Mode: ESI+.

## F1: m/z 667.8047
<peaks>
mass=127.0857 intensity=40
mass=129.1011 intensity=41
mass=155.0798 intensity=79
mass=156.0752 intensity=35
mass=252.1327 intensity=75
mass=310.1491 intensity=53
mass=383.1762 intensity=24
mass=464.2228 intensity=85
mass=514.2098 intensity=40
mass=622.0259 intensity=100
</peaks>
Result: Unassigned. Retention time: 233 s.

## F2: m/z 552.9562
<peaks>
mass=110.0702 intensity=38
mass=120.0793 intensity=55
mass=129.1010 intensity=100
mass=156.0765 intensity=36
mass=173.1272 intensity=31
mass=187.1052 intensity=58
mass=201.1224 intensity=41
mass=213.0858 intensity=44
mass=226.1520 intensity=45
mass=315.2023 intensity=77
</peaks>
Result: No annotation. Retention time: 238 s.

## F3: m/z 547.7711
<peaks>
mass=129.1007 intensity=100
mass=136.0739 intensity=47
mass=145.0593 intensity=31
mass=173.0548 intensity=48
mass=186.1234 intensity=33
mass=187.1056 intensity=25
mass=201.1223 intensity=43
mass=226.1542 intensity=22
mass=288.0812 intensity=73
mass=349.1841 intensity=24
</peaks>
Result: Small ions: 145.0593 C5H9N2O3+. Retention time: 244 s.

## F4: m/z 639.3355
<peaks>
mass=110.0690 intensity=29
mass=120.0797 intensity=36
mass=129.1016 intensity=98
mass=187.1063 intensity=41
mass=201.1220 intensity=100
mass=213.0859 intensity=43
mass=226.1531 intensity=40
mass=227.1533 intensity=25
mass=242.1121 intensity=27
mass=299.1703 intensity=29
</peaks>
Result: Unassigned. Retention time: 264 s.

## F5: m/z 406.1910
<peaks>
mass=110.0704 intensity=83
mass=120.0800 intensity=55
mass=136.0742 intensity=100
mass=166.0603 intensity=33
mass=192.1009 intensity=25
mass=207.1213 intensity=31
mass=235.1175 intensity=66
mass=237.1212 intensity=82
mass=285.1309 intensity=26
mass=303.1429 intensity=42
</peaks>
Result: Unknown. Retention time: 265 s.

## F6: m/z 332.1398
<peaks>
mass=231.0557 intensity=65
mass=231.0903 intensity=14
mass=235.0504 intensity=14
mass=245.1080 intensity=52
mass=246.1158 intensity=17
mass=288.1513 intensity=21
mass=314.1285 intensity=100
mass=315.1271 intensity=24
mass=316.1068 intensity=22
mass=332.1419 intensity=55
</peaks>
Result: Precursor loses H2O to 314.1285. Candidate ion formulas, none certain: C17H19FN3O3+ (70% of fragment height). If right, neutral C17H18FN3O3, [M+H]+. Assuming C17H19FN3O3+: fragments: 316.1068 C16H15FN3O3+, 314.1285 C17H17FN3O2+, 245.1080 C14H14FN2O+, 235.0504 C11H8FN2O3+, 231.0557 C12H8FN2O2+. Retention time: 266 s.

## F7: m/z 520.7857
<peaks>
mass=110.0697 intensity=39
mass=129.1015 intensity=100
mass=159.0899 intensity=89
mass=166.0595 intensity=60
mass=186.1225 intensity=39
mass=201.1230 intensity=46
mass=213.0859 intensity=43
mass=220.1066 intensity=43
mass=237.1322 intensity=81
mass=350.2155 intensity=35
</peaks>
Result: Unassigned. Retention time: 271 s.

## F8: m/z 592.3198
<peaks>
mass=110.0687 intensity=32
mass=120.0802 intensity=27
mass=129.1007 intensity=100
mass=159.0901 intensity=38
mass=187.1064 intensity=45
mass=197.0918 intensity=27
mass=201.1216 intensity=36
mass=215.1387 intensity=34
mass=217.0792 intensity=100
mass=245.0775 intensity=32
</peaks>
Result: No confident match or formula. Retention time: 275 s.

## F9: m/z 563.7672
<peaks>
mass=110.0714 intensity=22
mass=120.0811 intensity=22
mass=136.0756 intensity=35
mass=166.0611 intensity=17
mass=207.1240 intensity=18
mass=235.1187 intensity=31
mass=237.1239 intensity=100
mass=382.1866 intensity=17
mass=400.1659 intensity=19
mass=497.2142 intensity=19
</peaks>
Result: Small ions: 136.0756 C8H10NO+. Retention time: 286 s.

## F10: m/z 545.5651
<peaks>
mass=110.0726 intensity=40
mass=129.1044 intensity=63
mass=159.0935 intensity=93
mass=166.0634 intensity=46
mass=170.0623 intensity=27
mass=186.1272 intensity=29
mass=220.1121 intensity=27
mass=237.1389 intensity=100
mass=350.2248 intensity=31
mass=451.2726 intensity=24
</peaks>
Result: Not annotated. Retention time: 289 s.

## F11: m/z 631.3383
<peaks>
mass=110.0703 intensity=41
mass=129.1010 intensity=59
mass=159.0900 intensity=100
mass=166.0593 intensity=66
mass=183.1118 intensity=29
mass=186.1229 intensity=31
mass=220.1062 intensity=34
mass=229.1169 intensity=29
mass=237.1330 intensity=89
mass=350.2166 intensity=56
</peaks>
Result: No annotation. Retention time: 295 s.

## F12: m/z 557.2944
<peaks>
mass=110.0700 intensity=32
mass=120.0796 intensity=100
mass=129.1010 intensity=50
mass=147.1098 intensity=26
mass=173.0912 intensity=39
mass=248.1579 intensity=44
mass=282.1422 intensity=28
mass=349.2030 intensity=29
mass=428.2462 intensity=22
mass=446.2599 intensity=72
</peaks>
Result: Unassigned. Retention time: 296 s.

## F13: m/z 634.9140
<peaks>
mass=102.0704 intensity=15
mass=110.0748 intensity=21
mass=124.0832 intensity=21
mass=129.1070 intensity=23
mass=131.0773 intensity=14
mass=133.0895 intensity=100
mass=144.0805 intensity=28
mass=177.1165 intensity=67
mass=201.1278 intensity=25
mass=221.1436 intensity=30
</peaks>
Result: Small ions: 144.0805 C10H10N+. Retention time: 306 s.

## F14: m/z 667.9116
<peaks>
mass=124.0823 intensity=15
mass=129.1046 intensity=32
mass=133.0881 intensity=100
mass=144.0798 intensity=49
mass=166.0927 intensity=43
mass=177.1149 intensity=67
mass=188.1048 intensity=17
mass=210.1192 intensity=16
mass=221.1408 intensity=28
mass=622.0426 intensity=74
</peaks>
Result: Small ions: 144.0798 C10H10N+. Retention time: 309 s.

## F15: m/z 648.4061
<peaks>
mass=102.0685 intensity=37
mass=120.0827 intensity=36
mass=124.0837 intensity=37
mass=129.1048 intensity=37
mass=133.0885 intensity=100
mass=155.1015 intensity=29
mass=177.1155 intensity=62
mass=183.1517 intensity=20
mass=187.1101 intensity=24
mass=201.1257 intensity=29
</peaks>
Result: Unassigned. Retention time: 309 s.

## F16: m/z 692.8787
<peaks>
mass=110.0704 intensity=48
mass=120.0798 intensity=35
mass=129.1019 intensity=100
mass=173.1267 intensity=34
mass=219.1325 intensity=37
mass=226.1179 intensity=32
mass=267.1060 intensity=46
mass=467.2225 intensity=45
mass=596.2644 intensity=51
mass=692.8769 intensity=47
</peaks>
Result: Unassigned. Retention time: 349 s.

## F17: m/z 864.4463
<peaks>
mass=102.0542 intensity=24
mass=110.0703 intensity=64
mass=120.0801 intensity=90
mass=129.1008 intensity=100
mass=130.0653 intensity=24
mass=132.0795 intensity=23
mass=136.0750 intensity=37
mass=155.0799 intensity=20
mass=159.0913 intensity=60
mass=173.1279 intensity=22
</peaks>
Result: Small ions: 132.0795 C9H10N+, 130.0653 C9H8N+, 102.0542 C4H8NO2+. Retention time: 359 s.

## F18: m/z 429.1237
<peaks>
mass=111.0907 intensity=9 label=C6H11N2+
mass=227.0809 intensity=3
mass=237.0162 intensity=4
mass=301.0281 intensity=100
mass=302.0313 intensity=14
mass=313.1133 intensity=4
mass=393.1036 intensity=3
mass=395.1169 intensity=4
mass=411.1112 intensity=13 label=C17H17F6N2O3+ (loss of H2O)
mass=412.1171 intensity=7
</peaks>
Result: Ion C17H19F6N2O4+, likely [M+H]+ of C17H18F6N2O4; structure open. Likely class: Benzene and substituted derivatives. Confidence 0.76. Retention time: 370 s.
Possible structures for C17H18F6N2O4 [M+H]+ (probability): O=C(NCC1(O)C=CNCC1)c1cc(OCC(F)(F)F)ccc1OCC(F)(F)F (in silico): 0.07; O=C(NC1CCCCC1=NO)c1cc(OCC(F)(F)F)ccc1OCC(F)(F)F (in silico): 0.05; O=C(NCC1CCCC=[N+]1[O-])c1cc(OCC(F)(F)F)ccc1OCC(F)(F)F (in silico): 0.05; something else: 0.83

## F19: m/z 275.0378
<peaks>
mass=122.9986 intensity=4 label=C7H4Cl+
mass=124.0048 intensity=3
mass=128.0607 intensity=7
mass=129.0683 intensity=10 label=C10H9+
mass=158.9753 intensity=100 label=C7H5Cl2+
mass=159.9788 intensity=7
mass=160.9721 intensity=60
mass=161.9758 intensity=3
mass=162.0206 intensity=3
mass=205.0985 intensity=3
</peaks>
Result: Best ion formula, uncertain: C16H13Cl2+. Confidence 0.80. Retention time: 371 s.

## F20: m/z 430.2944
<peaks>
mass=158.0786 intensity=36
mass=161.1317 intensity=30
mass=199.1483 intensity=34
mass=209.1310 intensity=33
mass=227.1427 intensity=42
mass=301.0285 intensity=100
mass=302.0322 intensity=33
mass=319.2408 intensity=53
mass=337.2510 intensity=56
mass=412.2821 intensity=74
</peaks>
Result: Composition C26H40NO4+; not identified further. Retention time: 373 s.

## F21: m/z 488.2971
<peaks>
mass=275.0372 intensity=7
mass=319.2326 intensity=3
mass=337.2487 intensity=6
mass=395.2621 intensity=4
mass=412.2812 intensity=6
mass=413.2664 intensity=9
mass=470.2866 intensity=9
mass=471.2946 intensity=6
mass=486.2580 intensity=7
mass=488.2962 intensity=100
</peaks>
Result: Tentatively glycocholic acid, CC(CCC(=O)NCC(=O)O)C1CCC2C3C(O)CC4CC(O)CCC4(C)C3CC(O)C12C or a related isomer (C26H43NO6, [M+Na]+). Retention time: 377 s.

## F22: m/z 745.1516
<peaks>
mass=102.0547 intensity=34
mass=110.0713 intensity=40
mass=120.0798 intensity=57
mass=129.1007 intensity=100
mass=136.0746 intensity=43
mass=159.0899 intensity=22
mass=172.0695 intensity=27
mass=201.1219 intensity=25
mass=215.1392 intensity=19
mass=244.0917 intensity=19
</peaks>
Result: Small ions: 172.0695 C6H10N3O3+, 102.0547 C4H8NO2+. Retention time: 379 s.

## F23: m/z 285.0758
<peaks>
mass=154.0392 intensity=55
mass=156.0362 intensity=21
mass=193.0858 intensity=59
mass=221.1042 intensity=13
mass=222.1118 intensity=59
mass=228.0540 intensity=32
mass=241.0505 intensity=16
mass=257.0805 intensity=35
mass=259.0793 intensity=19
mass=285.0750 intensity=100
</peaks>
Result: Precursor loses CO to 257.0805. Retention time: 386 s.

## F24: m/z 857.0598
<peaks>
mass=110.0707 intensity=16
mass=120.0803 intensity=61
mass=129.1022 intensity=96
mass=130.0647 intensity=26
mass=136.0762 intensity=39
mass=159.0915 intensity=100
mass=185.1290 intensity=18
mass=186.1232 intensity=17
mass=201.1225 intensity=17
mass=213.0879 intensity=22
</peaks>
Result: Small ions: 130.0647 C9H8N+. Retention time: 417 s.

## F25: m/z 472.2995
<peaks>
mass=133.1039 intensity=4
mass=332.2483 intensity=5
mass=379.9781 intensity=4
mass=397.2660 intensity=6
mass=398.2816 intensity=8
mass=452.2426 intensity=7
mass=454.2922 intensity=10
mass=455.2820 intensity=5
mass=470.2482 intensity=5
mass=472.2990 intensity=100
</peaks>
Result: Composition C26H43NNaO5+; not identified further. Another ion of the same compound would help confirm this. Retention time: 422 s.

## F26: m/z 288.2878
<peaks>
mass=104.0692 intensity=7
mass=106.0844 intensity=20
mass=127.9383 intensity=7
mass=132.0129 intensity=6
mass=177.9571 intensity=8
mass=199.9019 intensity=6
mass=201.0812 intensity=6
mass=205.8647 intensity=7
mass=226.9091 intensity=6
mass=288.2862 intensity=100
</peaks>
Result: Best ion formula, uncertain: C17H38NO2+. This scan alone may not settle the call. Retention time: 426 s.

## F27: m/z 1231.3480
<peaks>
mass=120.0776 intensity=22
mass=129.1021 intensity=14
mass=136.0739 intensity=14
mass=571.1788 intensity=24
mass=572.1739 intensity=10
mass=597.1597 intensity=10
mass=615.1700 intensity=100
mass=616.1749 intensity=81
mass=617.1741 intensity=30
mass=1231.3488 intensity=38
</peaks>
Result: The ion at 616.1749 would be the monomer if this is a proton-bound dimer. Retention time: 431 s.

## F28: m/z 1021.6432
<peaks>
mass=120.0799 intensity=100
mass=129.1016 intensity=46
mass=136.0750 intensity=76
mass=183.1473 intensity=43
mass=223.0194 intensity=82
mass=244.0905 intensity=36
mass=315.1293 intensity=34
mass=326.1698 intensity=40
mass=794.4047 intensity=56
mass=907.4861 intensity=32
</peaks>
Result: Unassigned. Retention time: 433 s.

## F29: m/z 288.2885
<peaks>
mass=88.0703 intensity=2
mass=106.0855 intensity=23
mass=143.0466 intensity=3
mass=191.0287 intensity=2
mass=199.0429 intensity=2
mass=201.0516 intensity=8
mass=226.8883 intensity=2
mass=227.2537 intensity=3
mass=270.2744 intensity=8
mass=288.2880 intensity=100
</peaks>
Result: Composition C17H38NO2+; not identified further. Retention time: 434 s.

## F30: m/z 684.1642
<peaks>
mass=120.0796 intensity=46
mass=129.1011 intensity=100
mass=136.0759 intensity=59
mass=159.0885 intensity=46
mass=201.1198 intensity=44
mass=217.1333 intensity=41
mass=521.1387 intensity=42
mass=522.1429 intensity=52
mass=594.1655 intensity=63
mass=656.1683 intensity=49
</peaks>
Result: Precursor loses CO to 656.1683. Small ions: 136.0759 C8H10NO+. Retention time: 435 s.

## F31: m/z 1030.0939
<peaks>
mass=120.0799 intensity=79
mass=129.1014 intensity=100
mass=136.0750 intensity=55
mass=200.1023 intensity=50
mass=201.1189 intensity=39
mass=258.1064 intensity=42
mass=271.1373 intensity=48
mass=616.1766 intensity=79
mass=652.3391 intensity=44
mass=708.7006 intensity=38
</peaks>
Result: Unknown. Retention time: 437 s.

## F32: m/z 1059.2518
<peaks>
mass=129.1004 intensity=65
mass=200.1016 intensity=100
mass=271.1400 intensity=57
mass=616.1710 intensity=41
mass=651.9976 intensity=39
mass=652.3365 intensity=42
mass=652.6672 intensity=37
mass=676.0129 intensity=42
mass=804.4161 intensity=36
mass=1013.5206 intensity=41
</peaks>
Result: Unassigned. Retention time: 444 s.

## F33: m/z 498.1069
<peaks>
mass=129.0690 intensity=26 label=C10H9+
mass=158.9752 intensity=100 label=C7H5Cl2+
mass=159.9797 intensity=18
mass=160.9718 intensity=70 label=C4HO7+
mass=206.0639 intensity=29 label=C7H12NO6+
mass=224.0774 intensity=16
mass=275.0371 intensity=69 label=C16H13Cl2+
mass=276.0426 intensity=25
mass=277.0327 intensity=42 label=C13H9O7+
mass=278.0390 intensity=16
</peaks>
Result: Best ion formula, uncertain: C23H26Cl2NO7+. Confidence 0.59. Retention time: 449 s.
Possible structures for C23H25Cl2NO7 [M+H]+ (probability): CN(OC1OC(C(=O)O)C(O)C(O)C1O)C1CCC(c2ccc(Cl)c(Cl)c2)c2ccccc21: 0.09; CON(C1CCC(c2ccc(Cl)c(Cl)c2)c2ccccc21)C1OC(C(=O)O)C(O)C(O)C1O (in silico): 0.07; something else: 0.84

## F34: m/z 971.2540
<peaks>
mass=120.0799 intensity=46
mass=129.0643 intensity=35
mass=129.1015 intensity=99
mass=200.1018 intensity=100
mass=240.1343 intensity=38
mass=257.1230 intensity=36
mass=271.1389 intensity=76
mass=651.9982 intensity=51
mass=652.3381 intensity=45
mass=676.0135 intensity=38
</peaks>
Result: Unknown. Retention time: 454 s.

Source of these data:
Organism or sample type: Homo sapiens
Mass spectrometer: maXis
Preparation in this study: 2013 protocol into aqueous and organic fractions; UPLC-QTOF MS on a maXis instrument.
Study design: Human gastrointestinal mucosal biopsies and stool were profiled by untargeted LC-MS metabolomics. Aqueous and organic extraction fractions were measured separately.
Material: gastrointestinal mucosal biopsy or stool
Method: aqueous extract, maXis
Data set: Human dataset
Tags: Human, Gastrointestinal tract
